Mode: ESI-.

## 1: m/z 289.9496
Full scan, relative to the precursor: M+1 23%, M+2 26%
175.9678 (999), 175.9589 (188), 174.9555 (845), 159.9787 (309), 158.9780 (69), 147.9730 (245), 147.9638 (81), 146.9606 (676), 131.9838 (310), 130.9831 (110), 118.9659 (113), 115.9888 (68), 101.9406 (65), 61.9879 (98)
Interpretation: Reads as inorganic or metal-containing ion. Confidence 0.80. RT = 31 s Energy setting: 35.

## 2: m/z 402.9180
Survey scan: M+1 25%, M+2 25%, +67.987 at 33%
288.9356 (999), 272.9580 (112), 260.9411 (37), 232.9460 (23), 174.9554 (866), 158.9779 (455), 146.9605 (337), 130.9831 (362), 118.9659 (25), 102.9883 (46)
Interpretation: Reads as inorganic or metal-containing ion. Confidence 0.80. RT = 31 s Energy setting: 35.

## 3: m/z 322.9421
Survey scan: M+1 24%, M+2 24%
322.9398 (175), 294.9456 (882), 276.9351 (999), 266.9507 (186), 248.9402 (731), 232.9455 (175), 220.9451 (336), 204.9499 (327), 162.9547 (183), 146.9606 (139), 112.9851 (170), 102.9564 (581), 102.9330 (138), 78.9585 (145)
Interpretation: Reads as inorganic or metal-containing ion. Confidence 0.80. RT = 32 s Energy setting: 35.

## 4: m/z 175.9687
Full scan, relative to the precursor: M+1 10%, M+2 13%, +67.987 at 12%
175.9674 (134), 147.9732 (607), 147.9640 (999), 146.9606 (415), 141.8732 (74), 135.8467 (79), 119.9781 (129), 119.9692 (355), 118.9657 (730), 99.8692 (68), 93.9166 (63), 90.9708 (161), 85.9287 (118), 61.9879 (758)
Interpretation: Reads as inorganic or metal-containing ion. Confidence 0.80. RT = 30 s Energy setting: 35.

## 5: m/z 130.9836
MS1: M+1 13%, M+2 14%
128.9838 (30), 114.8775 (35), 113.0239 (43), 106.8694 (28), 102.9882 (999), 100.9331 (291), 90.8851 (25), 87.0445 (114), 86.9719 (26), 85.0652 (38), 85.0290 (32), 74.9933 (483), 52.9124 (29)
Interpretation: Losses from the precursor: CO to 102.9882. RT = 30 s Energy setting: 35.

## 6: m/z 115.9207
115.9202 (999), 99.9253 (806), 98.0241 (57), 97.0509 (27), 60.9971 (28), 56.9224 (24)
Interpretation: Reads as inorganic or metal-containing ion. Confidence 0.65. RT = 30 s Energy setting: 35.

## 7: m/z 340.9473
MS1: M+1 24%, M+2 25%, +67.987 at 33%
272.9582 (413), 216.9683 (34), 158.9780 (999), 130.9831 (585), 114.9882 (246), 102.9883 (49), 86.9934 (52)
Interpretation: Reads as inorganic or metal-containing ion. Confidence 0.80. RT = 31 s Energy setting: 35.

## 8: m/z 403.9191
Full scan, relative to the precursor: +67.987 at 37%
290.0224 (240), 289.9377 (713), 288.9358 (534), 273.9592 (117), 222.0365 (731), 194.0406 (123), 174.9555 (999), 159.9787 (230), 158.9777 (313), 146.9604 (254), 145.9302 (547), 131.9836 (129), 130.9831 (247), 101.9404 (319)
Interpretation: Reads as inorganic or metal-containing ion. Confidence 0.80. RT = 32 s Energy setting: 35.

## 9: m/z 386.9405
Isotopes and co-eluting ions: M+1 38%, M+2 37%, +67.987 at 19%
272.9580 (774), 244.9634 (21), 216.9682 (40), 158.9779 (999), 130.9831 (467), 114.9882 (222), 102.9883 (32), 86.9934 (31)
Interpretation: Reads as inorganic or metal-containing ion. Confidence 0.80. RT = 31 s Energy setting: 35.

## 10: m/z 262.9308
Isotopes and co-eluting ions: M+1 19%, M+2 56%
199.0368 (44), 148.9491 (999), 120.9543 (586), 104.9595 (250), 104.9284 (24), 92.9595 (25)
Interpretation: Reads as inorganic or metal-containing ion. Confidence 0.80. RT = 31 s Energy setting: 35.

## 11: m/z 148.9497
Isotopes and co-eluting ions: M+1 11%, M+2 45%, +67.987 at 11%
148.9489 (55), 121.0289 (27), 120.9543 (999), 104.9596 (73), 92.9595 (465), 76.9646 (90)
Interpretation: Reads as inorganic or metal-containing ion. Confidence 0.80. RT = 30 s Energy setting: 35.

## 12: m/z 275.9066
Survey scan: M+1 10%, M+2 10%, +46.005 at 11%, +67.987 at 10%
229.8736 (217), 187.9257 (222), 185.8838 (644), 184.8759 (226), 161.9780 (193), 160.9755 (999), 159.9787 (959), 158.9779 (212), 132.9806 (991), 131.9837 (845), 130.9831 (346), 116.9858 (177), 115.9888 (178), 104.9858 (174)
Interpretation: Reads as inorganic or metal-containing ion. Confidence 0.80. RT = 30 s Energy setting: 35.

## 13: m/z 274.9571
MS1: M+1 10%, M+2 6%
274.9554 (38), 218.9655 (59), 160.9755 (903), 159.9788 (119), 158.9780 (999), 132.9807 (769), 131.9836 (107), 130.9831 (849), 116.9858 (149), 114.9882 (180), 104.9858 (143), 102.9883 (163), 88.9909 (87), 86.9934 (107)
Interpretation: Reads as inorganic or metal-containing ion. Confidence 0.80. RT = 30 s Energy setting: 35.

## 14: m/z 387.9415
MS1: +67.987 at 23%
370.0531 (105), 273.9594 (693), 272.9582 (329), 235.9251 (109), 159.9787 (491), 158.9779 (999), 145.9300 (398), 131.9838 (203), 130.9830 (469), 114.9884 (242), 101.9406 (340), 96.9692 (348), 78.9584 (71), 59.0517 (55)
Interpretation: Reads as inorganic or metal-containing ion. Confidence 0.80. RT = 32 s Energy setting: 35.

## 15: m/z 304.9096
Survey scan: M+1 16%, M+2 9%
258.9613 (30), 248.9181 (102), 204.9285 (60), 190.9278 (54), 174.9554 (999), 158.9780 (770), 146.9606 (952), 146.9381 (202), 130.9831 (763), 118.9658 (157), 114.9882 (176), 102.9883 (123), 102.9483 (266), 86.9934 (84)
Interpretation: Reads as inorganic or metal-containing ion. Confidence 0.80. RT = 30 s Energy setting: 35.

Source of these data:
Organism or sample type: Homo sapiens
MS platform: Thermo Fusion Tribrid Orbitrap
Study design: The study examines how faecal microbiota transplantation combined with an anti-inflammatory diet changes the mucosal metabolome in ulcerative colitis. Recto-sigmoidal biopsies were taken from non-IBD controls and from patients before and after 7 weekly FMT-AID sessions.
Clinical group: non-IBD control
Treatment: none (non-IBD control)
Material: colon biopsy
Run details: sample source: Biopsy; factor: Control
Study: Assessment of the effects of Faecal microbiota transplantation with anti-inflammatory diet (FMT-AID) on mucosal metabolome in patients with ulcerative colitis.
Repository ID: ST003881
